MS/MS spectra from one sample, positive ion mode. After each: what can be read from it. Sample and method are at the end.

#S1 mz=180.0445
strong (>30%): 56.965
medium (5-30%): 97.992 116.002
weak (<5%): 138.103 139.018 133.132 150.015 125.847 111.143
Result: Reads as calcium adduct ion (CaC6H10N3O+). RT = 500 s

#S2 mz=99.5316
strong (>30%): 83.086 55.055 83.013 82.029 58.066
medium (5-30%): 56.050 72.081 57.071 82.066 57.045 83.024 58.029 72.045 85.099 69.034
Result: Unassigned. RT = 507 s

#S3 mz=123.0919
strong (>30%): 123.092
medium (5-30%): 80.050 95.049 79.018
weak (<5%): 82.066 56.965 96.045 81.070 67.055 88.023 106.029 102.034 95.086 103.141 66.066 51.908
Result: The ion is C7H11N2+. This scan alone may not settle the call. RT = 509 s

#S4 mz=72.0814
strong (>30%): 72.081 [C4H10N+ precursor] 55.055 [C4H7+ loss of NH3]
medium (5-30%): 57.058
weak (<5%): 55.019 53.039 56.050
Result: Best ion formula, uncertain: C4H10N+. RT = 505 s

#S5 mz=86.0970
strong (>30%): 86.097 [C5H12N+ precursor]
medium (5-30%): 69.071 [C5H9+ loss of NH3] 58.066 [C3H8N+ loss of C2H4] 69.034
weak (<5%): 71.073 57.058 82.888 62.892
Result: Likely formula C5H11N ([M+H]+, ion C5H12N+). RT = 510 s.
Ranked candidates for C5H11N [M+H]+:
Piperidine, C1CCNCC1 20%
3-methylbutan-1-imine, CC(C)CC=N 10%
2-methylbutan-1-imine, CCC(C)C=N 4%
not listed 66%

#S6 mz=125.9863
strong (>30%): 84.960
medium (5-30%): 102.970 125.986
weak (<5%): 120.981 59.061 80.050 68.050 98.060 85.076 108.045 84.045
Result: Reads as calcium adduct ion (CaC3H4NO2+). RT = 503 s

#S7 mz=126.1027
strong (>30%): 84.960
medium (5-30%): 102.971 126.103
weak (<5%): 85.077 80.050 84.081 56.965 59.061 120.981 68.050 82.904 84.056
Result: Best ion formula, uncertain: C6H12N3+. RT = 510 s

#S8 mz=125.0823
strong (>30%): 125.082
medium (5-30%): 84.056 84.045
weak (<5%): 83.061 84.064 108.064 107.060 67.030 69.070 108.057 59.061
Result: By mass alone: 84.045 C4H6NO+, 83.061 C4H7N2+. Possible markers: 84.045 (glutamate or glutamine fragment). RT = 510 s

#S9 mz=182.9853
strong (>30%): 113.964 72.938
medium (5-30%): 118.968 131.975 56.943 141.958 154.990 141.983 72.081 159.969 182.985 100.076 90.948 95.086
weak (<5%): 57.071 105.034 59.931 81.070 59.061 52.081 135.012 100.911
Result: Likely inorganic or metal-containing ion. RT = 505 s

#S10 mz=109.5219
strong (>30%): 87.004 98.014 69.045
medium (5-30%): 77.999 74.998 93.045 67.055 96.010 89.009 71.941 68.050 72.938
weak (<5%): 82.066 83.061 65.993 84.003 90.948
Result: Unknown. RT = 504 s

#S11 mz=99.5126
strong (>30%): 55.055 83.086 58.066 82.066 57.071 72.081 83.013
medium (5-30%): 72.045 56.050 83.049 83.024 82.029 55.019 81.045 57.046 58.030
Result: No annotation. RT = 508 s

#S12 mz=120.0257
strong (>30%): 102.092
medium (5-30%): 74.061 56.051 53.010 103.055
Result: No confident match or formula. RT = 508 s

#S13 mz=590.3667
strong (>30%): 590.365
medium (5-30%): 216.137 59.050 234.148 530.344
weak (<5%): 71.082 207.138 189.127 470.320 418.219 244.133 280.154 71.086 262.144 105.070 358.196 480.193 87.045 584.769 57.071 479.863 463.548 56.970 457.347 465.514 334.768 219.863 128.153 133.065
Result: By mass alone: 105.070 C8H9+, 87.045 C4H7O2+, 71.086 C5H11+, 59.050 C3H7O+, 57.071 C4H9+. Formula candidates: C31H53NNaO8+ (score 0.12, explains 84%). RT = 497 s

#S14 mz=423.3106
strong (>30%): 209.117 [C12H17O3+] 237.112 [C13H17O4+]
medium (5-30%): 293.174 [C17H25O4+] 57.071 [C4H9+] 255.122 [C13H19O5+] 111.044 [C6H7O2+] 153.054 [C8H9O3+] 191.107 [C12H15O2+] 71.086 [C5H11+] 367.246 [C21H35O5+ loss of C4H8] 311.185 [C17H27O5+] 181.050 [C9H9O4+] 181.122 [C11H17O2+] 125.060 [C7H9O2+]
weak (<5%): 423.313 [C25H43O5+ precursor] 219.102 163.112 83.050 135.044
Result: Likely formula C25H42O5 ([M+H]+, ion C25H43O5+). RT = 505 s

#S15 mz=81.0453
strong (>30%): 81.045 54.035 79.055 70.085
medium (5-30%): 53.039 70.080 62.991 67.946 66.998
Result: Mass differences fit HCN to 54.035. By mass alone: 54.035 C3H4N+, 53.039 C4H5+. RT = 498 s

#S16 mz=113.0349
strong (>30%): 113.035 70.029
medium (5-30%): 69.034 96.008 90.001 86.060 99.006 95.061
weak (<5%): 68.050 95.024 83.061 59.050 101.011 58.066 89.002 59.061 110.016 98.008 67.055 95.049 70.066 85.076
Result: [M+H]+ of C4H4N2O2; best candidate, uncertain: Uracil, O=c1cc[nH]c(=O)[nH]1. RT = 508 s

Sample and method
Instrument: Q Exactive Plus
Sample: state: OK; material: backyard soil; extract: methanol/dichloromethane/ethyl acetate/acetonitrile 1:1:1:1; setting: city: Binger; method: C18 reverse phase, positive mode, Q Exactive Plus
Data set: Universtiy of Oklahoma USA soils 2019
Tags: soil, citizen science
